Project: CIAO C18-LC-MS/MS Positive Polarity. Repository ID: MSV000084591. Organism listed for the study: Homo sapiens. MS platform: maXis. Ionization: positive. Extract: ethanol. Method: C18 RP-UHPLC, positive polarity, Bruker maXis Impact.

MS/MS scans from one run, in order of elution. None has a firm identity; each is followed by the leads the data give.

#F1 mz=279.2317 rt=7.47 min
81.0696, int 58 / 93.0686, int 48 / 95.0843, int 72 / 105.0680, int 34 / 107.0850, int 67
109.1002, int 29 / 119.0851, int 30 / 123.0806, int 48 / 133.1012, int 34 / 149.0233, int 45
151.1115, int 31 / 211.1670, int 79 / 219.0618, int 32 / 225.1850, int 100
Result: Composition C18H31O2+; not identified further.

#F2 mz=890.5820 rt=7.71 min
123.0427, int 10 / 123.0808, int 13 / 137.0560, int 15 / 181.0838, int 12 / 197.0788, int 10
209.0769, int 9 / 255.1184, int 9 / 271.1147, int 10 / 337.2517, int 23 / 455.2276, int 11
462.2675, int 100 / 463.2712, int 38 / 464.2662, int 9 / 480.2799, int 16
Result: No confident formula. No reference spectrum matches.

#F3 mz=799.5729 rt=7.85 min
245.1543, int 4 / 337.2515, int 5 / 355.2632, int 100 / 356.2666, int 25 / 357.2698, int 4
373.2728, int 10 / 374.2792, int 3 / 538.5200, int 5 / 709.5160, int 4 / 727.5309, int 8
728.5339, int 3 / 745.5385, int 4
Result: Tentatively CC(CCC(=O)OC1CCC2(C)C(C1)CC(O)C1C2CC(O)C2(C)C(C(C)CCC(=O)O)CCC12)C1CCC2C3C(O)CC4CC(O)CCC4(C)C3CC(O)C12C or a related isomer (C48H78O9, [M+H]+).
Peak assignments: 337.2515 = C24H33O+; 355.2632 = C24H35O2+; 373.2728 = C24H37O3+
Possible structures for C48H78O9 [M+H]+ (probability): CC(CCC(=O)OC1CCC2(C)C(C1)CC(O)C1C2CC(O)C2(C)C(C(C)CCC(=O)O)CCC12)C1CCC2C3C(O)CC4CC(O)CCC4(C)C3CC(O)C12C, p=0.22; CC(CCC(=O)OC(=O)CCC(C)C1CCC2C3C(O)CC4CC(O)CCC4(C)C3CC(O)C12C)C1CCC2C3C(O)CC4CC(O)CCC4(C)C3CC(O)C12C, p=0.22; none of these, p=0.56

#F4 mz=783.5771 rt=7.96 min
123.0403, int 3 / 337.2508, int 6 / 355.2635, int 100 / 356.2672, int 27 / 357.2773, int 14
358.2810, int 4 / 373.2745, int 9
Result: Ion formula probably C48H79O8+. This spectrum alone may not be enough to confirm it.

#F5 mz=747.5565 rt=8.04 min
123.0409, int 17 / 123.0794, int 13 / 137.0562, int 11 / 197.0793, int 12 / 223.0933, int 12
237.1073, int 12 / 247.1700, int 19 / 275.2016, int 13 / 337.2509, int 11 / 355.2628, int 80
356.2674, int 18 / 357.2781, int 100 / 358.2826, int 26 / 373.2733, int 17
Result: Ion formula probably C48H75O6+. Another ion of the same compound would help confirm this.
Peak assignments: 197.0793 = C10H13O4+; 337.2509 = C24H33O+; 355.2628 = C24H35O2+; 357.2781 = C24H37O2+; 373.2733 = C24H37O3+

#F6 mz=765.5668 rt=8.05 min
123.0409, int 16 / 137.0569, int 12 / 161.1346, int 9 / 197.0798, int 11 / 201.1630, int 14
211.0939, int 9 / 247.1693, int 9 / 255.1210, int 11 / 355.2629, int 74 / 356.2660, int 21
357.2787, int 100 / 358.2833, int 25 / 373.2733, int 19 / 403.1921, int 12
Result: Ion formula probably C48H77O7+.
Peak assignments: 197.0798 = C10H13O4+; 201.1630 = C15H21+; 355.2629 = C24H35O2+; 357.2787 = C24H37O2+; 373.2733 = C24H37O3+

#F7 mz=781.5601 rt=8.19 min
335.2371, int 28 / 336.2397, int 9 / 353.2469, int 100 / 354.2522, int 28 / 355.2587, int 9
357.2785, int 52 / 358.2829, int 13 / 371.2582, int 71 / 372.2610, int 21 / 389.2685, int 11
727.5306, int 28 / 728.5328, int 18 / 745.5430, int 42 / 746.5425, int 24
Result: Ion C48H77O8+, likely [M+H]+ of C48H76O8; structure open.

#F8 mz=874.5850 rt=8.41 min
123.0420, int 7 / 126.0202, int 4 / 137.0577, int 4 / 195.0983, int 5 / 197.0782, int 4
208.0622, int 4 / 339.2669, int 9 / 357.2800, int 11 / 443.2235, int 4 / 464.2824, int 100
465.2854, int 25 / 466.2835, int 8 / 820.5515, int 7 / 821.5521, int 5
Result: Tentatively CC(CCC(=O)OC1CCC2(C)C(C1)CC(O)C1C2CCC2(C)C(C(C)CCC(=O)NCCS(=O)(=O)O)CCC12)C1CCC2C3C(O)CC4CC(O)CCC4(C)C3CCC12C or a related isomer (C50H83NO9S, [M+H]+).
Peak assignments: 208.0622 = C7H14NO4S+; 339.2669 = C24H35O+; 357.2800 = C21H41O2S+; 820.5515 = C50H78NO6S+
Possible structures for C50H83NO9S [M+H]+ (probability): CC(CCC(=O)OC1CCC2(C)C(CCC3C2CC(O)C2(C)C(C(C)CCC(=O)NCCS(=O)(=O)O)CCC32)C1)C1CCC2C3C(O)CC4CC(O)CCC4(C)C3CCC12C, p=0.21; CC(CCC(=O)OC1CCC2(C)C(C1)CC(O)C1C2CCC2(C)C(C(C)CCC(=O)NCCS(=O)(=O)O)CCC12)C1CCC2C3C(O)CC4CC(O)CCC4(C)C3CCC12C, p=0.15; CC(CCC(=O)OC1CCC2(C)C(CCC3C2CC(O)C2(C)C(C(C)CCC(=O)NCCS(=O)(=O)O)CCC32)C1)C1CCC2C3CCC4CC(O)CCC4(C)C3CC(O)C12C (in silico), p=0.04; CC(CCC(=O)OC1CC2CC(O)CCC2(C)C2CCC3(C)C(C(C)CCC(=O)NCCS(=O)(=O)O)CCC3C12)C1CCC2C3C(O)CC4CC(O)CCC4(C)C3CCC12C, p=0.03; none of these, p=0.57

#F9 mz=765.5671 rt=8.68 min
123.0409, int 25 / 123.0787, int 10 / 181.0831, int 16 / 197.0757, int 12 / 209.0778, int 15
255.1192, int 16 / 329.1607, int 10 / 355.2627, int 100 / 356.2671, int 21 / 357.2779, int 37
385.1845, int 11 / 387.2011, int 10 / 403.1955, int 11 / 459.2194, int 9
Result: Ion formula probably C48H77O7+. Another ion of the same compound would help confirm this.
Peak assignments: 355.2627 = C24H35O2+; 357.2779 = C24H37O2+

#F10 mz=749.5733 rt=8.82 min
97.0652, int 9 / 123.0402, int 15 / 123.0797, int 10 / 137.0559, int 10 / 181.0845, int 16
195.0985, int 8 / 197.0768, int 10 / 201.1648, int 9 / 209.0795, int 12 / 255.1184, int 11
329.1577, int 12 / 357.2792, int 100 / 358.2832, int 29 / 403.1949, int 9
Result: No confident formula. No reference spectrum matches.

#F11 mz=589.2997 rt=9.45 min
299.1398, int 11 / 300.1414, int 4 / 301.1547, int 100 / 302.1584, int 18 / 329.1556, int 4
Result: Ion formula probably C33H41N4O6+.

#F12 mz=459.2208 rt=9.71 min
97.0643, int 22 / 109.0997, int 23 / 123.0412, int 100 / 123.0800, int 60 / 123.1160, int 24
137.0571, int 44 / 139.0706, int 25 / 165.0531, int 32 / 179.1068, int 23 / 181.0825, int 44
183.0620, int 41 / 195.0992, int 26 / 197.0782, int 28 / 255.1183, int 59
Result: Fragments with one fitting formula: 123.1160 C9H15+, 97.0643 C6H9O+. No confident formula. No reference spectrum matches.

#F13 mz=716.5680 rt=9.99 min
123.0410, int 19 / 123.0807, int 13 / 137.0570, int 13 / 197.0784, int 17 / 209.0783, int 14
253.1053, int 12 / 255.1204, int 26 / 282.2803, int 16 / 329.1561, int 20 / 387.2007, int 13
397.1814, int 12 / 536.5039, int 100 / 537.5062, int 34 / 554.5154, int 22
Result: Composition C40H78NO9+; not identified further.

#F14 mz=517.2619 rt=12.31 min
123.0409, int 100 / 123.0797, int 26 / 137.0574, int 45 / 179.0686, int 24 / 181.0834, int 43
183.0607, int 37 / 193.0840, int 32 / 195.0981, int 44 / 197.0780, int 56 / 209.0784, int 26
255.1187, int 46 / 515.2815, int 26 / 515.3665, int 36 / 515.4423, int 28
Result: No confident formula. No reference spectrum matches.

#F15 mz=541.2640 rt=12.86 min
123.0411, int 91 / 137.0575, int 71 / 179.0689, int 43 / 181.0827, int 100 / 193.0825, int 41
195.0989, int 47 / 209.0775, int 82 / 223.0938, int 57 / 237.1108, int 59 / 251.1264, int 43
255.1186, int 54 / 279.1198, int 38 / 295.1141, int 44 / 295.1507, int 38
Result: Ion formula probably C27H41O11+. This spectrum alone may not be enough to confirm it. Much of the strong signal is not assigned to this ion.
